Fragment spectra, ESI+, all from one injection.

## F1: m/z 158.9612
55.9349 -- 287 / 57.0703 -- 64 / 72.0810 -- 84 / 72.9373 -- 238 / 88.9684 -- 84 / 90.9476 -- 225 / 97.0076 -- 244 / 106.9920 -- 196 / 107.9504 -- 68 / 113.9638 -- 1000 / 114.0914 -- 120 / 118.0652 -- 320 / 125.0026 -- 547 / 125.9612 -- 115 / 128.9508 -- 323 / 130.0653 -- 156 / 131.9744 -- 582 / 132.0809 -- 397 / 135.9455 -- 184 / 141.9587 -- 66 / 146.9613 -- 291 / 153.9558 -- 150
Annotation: Likely inorganic or metal-containing ion. It comes off at 67 s.

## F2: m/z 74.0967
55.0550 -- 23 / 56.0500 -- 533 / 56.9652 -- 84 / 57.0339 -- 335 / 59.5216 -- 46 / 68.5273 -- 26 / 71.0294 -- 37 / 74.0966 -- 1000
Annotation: Best ion formula, uncertain: C4H12N+. It comes off at 75 s.

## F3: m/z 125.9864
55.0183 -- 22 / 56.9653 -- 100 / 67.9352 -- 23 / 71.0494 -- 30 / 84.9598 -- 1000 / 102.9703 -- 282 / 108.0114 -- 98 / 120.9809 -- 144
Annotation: Likely calcium adduct ion: CaC3H4NO2+. It comes off at 75 s.

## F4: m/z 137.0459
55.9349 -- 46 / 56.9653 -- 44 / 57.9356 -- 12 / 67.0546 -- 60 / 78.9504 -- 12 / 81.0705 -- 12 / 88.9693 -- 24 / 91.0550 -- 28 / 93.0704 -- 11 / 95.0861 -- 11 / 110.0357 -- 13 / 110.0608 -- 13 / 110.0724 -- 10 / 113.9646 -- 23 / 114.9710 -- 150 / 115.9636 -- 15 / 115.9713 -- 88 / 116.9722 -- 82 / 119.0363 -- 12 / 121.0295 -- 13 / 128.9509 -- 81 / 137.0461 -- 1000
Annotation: Best ion formula, uncertain: C5H5N4O+. It comes off at 77 s.

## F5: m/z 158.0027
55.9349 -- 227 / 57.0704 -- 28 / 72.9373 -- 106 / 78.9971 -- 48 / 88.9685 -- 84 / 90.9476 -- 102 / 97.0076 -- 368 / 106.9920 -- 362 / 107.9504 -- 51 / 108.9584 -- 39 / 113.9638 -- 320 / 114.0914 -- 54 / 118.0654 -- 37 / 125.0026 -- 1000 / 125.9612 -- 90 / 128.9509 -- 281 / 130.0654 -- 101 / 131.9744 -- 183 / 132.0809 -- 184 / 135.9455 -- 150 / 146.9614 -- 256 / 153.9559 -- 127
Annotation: Unassigned. It comes off at 66 s.

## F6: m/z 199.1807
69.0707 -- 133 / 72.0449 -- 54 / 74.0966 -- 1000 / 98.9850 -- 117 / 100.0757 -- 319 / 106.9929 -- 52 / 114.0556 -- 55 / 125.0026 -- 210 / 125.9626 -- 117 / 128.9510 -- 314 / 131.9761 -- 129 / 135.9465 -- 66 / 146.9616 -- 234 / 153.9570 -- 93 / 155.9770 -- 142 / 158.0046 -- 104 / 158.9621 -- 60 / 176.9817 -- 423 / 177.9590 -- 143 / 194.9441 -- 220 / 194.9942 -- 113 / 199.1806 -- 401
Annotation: Ion C11H23N2O+, likely [M+H]+ of C11H22N2O; structure open. Much of the strong signal is not assigned to this ion. It comes off at 68 s.

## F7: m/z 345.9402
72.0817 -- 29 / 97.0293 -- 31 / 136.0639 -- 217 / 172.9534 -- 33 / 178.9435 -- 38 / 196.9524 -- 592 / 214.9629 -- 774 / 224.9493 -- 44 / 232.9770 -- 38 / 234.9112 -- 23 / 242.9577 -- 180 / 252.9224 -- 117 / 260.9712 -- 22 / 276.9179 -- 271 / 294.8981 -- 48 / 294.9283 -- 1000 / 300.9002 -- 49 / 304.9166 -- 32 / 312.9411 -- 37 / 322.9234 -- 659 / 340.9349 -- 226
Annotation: Likely inorganic or metal-containing ion. It comes off at 74 s.

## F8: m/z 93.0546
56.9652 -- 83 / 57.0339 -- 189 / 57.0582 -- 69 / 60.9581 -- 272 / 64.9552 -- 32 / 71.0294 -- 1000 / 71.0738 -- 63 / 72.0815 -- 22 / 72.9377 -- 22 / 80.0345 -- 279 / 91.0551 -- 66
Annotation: Composition C3H9O3+; not identified further. Much of the strong signal is not assigned to this ion. It comes off at 72 s.

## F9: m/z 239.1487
57.0705 -- 30 / 89.0597 -- 1000 (C4H9O2+ from *CCOCCO) / 90.0636 -- 55 / 95.0862 -- 24 / 133.0861 -- 464 (C6H13O3+ from *CCOCCOCCO) / 134.0911 -- 26 / 140.9959 -- 34 / 151.0212 -- 241 / 176.9357 -- 25 / 188.9261 -- 33 / 193.9334 -- 58 / 194.9464 -- 80 / 195.1253 -- 30 / 211.9434 -- 59 / 217.9628 -- 91 / 239.1519 -- 75 (C10H23O6+ (precursor))
Annotation: [M+H]+ of C10H22O6, probably pentaethylene glycol, OCCOCCOCCOCCOCCO. Likely class: Organooxygen compounds. It comes off at 64 s.
Chance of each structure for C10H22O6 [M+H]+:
pentaethylene glycol, OCCOCCOCCOCCOCCO: 74%
not listed: 26%

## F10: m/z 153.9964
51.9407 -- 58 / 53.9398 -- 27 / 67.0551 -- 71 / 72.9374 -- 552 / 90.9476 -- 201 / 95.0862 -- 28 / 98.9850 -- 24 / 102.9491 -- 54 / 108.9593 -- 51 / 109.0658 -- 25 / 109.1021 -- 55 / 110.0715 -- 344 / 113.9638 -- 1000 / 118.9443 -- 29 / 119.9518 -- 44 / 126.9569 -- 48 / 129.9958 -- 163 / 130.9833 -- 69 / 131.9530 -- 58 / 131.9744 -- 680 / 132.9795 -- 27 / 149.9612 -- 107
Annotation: Likely inorganic or metal-containing ion. It comes off at 77 s.

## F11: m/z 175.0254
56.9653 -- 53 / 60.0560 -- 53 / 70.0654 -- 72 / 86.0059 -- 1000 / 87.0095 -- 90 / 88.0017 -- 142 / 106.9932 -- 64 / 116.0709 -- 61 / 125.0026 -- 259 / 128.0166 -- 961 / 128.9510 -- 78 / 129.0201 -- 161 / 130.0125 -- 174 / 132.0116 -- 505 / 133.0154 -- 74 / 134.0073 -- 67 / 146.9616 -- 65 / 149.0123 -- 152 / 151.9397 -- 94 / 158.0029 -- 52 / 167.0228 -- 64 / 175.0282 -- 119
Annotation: Ion C6H8NO3S+, likely [M+H]+ of C6H7NO3S; structure open. What was isolated is the M+1 isotope of that ion. It comes off at 78 s.

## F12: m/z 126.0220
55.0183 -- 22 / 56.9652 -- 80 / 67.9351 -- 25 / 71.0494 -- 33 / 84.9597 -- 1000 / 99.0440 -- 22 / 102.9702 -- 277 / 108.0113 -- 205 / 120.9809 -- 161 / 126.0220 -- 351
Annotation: Composition C2H8NO3S+; not identified further. Much of the strong signal is not assigned to this ion. It comes off at 65 s.

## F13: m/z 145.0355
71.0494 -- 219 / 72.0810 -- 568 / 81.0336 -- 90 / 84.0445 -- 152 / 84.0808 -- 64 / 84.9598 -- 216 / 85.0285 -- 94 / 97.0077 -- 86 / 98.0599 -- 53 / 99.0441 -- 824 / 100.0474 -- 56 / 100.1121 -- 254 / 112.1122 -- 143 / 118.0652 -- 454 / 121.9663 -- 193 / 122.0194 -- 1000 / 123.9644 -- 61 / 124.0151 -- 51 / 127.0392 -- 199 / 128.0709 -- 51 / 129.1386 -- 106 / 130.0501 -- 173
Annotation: Small ions: 85.0285 C4H5O2+, 84.0445 C4H6NO+. Possible markers: 84.0445 (glutamate or glutamine fragment). It comes off at 64 s.

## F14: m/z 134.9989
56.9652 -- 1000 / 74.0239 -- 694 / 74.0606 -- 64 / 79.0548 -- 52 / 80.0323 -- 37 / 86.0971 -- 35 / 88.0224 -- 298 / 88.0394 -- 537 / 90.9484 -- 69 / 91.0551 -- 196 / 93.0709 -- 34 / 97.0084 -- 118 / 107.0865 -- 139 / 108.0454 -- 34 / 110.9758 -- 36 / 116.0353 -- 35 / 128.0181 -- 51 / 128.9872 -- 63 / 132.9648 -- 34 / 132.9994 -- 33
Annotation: Small ions: 74.0239 C2H4NO2+. It comes off at 78 s.

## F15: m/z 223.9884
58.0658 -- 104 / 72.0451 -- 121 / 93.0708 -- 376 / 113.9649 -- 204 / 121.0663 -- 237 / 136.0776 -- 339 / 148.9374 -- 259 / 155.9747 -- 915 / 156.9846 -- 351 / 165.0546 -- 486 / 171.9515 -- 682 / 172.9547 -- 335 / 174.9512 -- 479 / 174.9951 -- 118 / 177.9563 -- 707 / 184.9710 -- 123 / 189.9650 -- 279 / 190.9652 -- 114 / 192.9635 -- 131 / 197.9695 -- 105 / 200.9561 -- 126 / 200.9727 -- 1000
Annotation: Likely inorganic or metal-containing ion. A better scan would help confirm this. It comes off at 78 s.

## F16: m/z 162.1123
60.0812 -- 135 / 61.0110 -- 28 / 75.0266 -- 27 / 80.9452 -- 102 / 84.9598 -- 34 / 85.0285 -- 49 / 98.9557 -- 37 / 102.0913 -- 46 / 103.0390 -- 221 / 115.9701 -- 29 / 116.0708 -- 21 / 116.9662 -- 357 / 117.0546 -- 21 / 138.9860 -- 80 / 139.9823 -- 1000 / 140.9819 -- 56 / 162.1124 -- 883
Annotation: Composition C7H16NO3+; not identified further. Much of the strong signal is not assigned to this ion. It comes off at 81 s.

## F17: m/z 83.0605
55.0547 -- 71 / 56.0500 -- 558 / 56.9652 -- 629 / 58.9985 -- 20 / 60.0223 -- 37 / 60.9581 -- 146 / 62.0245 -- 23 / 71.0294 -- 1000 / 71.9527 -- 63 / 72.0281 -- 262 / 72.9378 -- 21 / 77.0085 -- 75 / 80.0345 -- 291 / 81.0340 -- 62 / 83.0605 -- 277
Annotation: Best ion formula, uncertain: C4H7N2+. This spectrum alone may not be enough to confirm it. Much of the strong signal is not assigned to this ion. It comes off at 76 s.

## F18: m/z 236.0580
72.0452 -- 28 / 86.9906 -- 25 / 102.0560 -- 61 (C4H8NO2+) / 104.0708 -- 59 (C4H10NO2+) / 120.0824 -- 39 / 130.0324 -- 81 (C5H8NOS+) / 130.0515 -- 27 / 132.0658 -- 44 (C5H10NO3+) / 146.0296 -- 25 / 156.0674 -- 26 / 158.0288 -- 29 / 166.0885 -- 40 / 172.0448 -- 31 / 172.9548 -- 30 / 176.0377 -- 130 (C6H10NO3S+ (loss of C2H4O2)) / 188.9275 -- 32 / 190.0534 -- 1000 (C7H12NO3S+ (loss of CH2O2)) / 190.1224 -- 57 / 191.0564 -- 88 / 192.0520 -- 26 / 213.9231 -- 84 / 236.0585 -- 155 (C8H14NO5S+ (precursor))
Annotation: Ion C8H14NO5S+, likely [M+H]+ of C8H13NO5S; structure open. It comes off at 66 s.

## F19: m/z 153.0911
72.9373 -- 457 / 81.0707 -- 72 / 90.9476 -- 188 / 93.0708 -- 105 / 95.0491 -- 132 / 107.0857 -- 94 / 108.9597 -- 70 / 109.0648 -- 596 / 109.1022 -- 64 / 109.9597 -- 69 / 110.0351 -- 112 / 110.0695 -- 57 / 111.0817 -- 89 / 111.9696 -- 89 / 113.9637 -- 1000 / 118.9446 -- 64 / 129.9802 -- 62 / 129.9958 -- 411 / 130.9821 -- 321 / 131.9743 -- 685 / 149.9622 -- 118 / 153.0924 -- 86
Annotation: Composition C9H13O2+; not identified further. A better scan would help confirm this. Much of the strong signal is not assigned to this ion. It comes off at 73 s.

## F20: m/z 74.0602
55.0551 -- 34 / 56.0500 -- 674 (C3H6N+ (loss of H2O)) / 56.9653 -- 138 / 57.0340 -- 416 (C3H5O+ (loss of NH3)) / 58.0294 -- 16 / 59.5215 -- 55 / 68.5271 -- 15 / 71.0300 -- 32 / 74.0603 -- 1000 (C3H8NO+ (precursor))
Annotation: Ion C3H8NO+, likely [M+H]+ of C3H7NO; structure open. It comes off at 77 s.
Chance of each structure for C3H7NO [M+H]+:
Aminoacetone, CC(=O)CN: 26%
Propanamide, CCC(N)=O: 4%
3-Aminopropanal, NCCC=O: 3%
not listed: 67%

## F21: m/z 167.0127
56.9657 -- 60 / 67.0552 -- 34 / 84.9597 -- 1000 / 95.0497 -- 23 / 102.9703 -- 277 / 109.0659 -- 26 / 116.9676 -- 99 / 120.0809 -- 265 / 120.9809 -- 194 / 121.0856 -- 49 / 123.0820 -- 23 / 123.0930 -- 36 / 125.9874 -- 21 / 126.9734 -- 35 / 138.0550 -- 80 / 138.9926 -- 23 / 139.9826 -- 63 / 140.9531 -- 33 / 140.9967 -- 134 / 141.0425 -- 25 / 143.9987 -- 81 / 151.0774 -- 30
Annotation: Likely inorganic or metal-containing ion. It comes off at 75 s.

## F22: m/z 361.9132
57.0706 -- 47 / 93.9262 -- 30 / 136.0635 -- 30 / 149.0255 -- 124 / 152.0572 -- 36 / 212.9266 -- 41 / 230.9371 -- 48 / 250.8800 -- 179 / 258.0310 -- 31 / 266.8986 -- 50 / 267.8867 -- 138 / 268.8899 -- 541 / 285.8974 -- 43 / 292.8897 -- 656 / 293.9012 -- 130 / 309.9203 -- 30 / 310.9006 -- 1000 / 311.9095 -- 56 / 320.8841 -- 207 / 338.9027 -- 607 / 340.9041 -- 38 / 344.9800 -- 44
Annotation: Likely inorganic or metal-containing ion. It comes off at 80 s.

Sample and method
Source: Mus musculus
Instrument: Q-Exactive
Preparation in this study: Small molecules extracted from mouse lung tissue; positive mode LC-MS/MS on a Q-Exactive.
Setting: On counter
Material: lung tissue
Genotype: LDLR knockout
Latitude and longitude as deposited: 32.84 N, 117.26 W
Medium: high-fat diet
Treatment: air control
Method: positive mode LC-MS/MS, Q-Exactive
Time: 6 weeks
Data set: Mouse Lung Tissue Extract
